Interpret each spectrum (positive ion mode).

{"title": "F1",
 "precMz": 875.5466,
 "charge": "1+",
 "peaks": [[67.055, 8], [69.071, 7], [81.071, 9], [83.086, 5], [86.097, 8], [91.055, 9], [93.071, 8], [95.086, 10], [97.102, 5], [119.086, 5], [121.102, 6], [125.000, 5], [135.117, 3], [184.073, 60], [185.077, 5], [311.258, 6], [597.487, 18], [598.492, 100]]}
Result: Composition C45H81NO13P+; not identified further. The selected precursor is its M+1 isotope peak. Confidence 0.92. tR 15.7 min.

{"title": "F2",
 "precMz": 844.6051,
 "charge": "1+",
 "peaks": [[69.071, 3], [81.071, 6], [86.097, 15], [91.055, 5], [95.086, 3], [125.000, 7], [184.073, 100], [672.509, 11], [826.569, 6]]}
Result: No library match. No confident formula. By mass alone: 86.097 C5H12N+, 81.071 C6H9+. tR 15.7 min.

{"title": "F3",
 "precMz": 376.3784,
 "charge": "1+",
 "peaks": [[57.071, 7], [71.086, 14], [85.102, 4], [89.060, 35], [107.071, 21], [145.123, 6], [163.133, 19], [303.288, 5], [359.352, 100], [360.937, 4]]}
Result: Likely formula C22H46O3 ([M+NH4]+, ion C22H50NO3+). Likely class: Organooxygen compounds. A better scan would help confirm this. Confidence 0.88. tR 15.7 min.
Ranked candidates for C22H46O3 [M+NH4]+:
  CCCCCCCCCCCCCCOCCOCCOCCCC (in silico) (15%)
  2-(2-octadecoxyethoxy)ethanol, CCCCCCCCCCCCCCCCCCOCCOCCO (9%)
  not listed (76%)
Assigned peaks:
  m/z 57.071 C4H9+
  m/z 71.086 C5H11+
  m/z 107.071 C4H11O3+
  m/z 145.123 C8H17O2+
  m/z 163.133 C8H19O3+
  m/z 359.352 C22H47O3+

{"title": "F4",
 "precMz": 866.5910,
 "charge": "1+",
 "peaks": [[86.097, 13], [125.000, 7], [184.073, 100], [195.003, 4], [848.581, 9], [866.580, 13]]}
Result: Tentatively the lipid PC 40:6;O2 (C48H84NO10P, [M+H]+). Confidence 0.68. tR 15.7 min.
Assigned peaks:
  m/z 86.097 C5H12N+
  m/z 125.000 C2H6O4P+
  m/z 848.581 C48H83NO9P+

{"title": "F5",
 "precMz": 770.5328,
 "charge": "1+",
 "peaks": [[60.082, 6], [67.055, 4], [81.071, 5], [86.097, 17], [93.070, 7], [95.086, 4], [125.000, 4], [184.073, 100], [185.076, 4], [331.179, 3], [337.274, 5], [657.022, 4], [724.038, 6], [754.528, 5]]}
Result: Tentatively the lipid PC 34:4;O (C42H76NO9P, [M+H]+). Confidence 0.67. tR 15.8 min.
Assigned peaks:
  m/z 60.082 C3H10N+
  m/z 81.071 C6H9+
  m/z 86.097 C5H12N+
  m/z 93.070 C7H9+
  m/z 125.000 C2H6O4P+
  m/z 337.274 C21H37O3+

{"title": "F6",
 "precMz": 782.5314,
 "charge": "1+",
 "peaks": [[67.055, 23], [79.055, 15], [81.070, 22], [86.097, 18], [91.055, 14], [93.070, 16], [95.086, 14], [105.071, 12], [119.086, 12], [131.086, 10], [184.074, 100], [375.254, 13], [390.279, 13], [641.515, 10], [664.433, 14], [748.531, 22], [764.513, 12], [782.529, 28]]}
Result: Tentative composition C43H77NO9P+. Likely class: Glycerophospholipids. Confidence 0.61. tR 15.8 min.
Assigned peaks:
  m/z 67.055 C5H7+
  m/z 79.055 C6H7+
  m/z 81.070 C6H9+
  m/z 86.097 C5H12N+
  m/z 91.055 C7H7+
  m/z 93.070 C7H9+
  m/z 95.086 C7H11+
  m/z 105.071 C8H9+
  m/z 119.086 C9H11+
  m/z 131.086 C10H11+
  m/z 375.254 C23H35O4+
  m/z 390.279 C20H41NO4P+
  m/z 782.529 C43H77NO9P+ precursor

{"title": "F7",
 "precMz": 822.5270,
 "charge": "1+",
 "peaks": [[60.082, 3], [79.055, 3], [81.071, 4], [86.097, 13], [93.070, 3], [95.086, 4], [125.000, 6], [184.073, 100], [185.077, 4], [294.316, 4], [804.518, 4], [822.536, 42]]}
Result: Tentative composition C43H78NNaO10P+. This ion alone may not settle the call. Confidence 0.67. tR 15.8 min.
Assigned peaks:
  m/z 81.071 C6H9+
  m/z 86.097 C5H12N+
  m/z 95.086 C7H11+
  m/z 294.316 C20H40N+
  m/z 822.536 C43H78NNaO10P+ precursor

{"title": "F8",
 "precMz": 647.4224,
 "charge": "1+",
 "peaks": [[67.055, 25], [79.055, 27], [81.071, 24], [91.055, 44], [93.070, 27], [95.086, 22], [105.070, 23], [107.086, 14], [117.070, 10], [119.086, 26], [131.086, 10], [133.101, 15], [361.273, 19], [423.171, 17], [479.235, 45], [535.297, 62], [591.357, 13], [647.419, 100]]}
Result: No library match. Formula candidates: C30H63O14+ 0.49. By mass alone: 133.101 C10H13+, 131.086 C10H11+, 119.086 C9H11+, 117.070 C9H9+, 107.086 C8H11+, 105.070 C8H9+, 95.086 C7H11+, 93.070 C7H9+, 91.055 C7H7+, 81.071 C6H9+, 79.055 C6H7+, 67.055 C5H7+. tR 15.8 min.

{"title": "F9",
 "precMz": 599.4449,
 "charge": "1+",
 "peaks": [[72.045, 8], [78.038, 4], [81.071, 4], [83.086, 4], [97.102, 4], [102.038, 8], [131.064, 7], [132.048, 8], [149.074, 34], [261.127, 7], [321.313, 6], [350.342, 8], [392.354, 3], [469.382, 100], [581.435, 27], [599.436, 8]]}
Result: Likely formula C33H62N2O5S ([M+H]+, ion C33H63N2O5S+). Likely class: Fatty Acyls. Confidence 0.88. tR 15.8 min.
Ranked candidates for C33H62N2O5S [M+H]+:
  CCCCCCCCC=CCCCCCCCCCCCC(=O)SCCNC(=O)CCNC(=O)C(O)C(C)(C)CO (in silico) (19%)
  not listed (81%)
Assigned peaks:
  m/z 72.045 C3H6NO+
  m/z 102.038 C4H8NS+
  m/z 131.064 C5H11N2S+
  m/z 132.048 C5H10NOS+
  m/z 149.074 C5H13N2OS+
  m/z 261.127 C11H21N2O3S+
  m/z 350.342 C23H44NO+

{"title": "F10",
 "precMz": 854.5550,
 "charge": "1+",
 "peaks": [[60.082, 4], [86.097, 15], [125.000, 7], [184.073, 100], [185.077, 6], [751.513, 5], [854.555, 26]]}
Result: Tentatively the lipid PC 38:6;O3 (C46H80NO11P, [M+H]+). Confidence 0.63. tR 15.8 min.
Assigned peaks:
  m/z 60.082 C3H10N+
  m/z 86.097 C5H12N+
  m/z 125.000 C2H6O4P+
  m/z 751.513 C39H76O11P+
  m/z 854.555 C46H81NO11P+ precursor

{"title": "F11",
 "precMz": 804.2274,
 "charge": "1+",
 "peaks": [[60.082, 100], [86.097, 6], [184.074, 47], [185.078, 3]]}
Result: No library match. No confident formula. By mass alone: 86.097 C5H12N+, 60.082 C3H10N+. tR 15.8 min.

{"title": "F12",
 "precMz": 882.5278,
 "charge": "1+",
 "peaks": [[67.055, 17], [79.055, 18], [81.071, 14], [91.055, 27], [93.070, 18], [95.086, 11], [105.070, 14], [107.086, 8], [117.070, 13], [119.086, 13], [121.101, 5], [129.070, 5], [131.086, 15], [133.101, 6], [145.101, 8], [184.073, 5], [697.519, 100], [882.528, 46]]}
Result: Tentative composition C48H78NNaO10P+. This ion alone may not settle the call. Confidence 0.55. tR 15.8 min.
Assigned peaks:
  m/z 67.055 C5H7+
  m/z 79.055 C6H7+
  m/z 81.071 C6H9+
  m/z 91.055 C7H7+
  m/z 93.070 C7H9+
  m/z 95.086 C7H11+
  m/z 105.070 C8H9+
  m/z 107.086 C8H11+
  m/z 117.070 C9H9+
  m/z 119.086 C9H11+
  m/z 121.101 C9H13+
  m/z 129.070 C10H9+
  m/z 131.086 C10H11+
  m/z 133.101 C10H13+
  m/z 145.101 C11H13+
  m/z 882.528 C48H78NNaO10P+ precursor

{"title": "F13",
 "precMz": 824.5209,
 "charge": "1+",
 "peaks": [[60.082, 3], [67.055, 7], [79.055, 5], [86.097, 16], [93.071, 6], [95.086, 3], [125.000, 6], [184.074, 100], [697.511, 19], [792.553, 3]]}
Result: Tentative composition C46H76NNaO8P+. Likely class: Glycerophospholipids. This ion alone may not settle the call. Confidence 0.80. tR 15.8 min.
Assigned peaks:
  m/z 67.055 C5H7+
  m/z 79.055 C6H7+
  m/z 86.097 C5H12N+
  m/z 93.071 C7H9+

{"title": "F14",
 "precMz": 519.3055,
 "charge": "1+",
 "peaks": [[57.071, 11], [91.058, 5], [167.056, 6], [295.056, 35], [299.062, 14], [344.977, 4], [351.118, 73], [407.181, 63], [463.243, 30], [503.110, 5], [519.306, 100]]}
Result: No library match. Formula candidates: C24H49NaO8P+ 0.49. By mass alone: 57.071 C4H9+. tR 15.8 min.

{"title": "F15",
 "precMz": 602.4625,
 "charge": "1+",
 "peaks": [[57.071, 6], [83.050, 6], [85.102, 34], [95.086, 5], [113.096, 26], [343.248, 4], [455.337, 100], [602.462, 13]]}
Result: Tentative composition C33H64NO8+. tR 15.8 min.

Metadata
Species: Mus musculus
Mass spectrometer: Q Exactive
Genotype: wild type
Method: reverse phase LC, Q Exactive, positive mode
Extract: chloroform lipid extract, 3x diluted
Material: whole brain
Dataset: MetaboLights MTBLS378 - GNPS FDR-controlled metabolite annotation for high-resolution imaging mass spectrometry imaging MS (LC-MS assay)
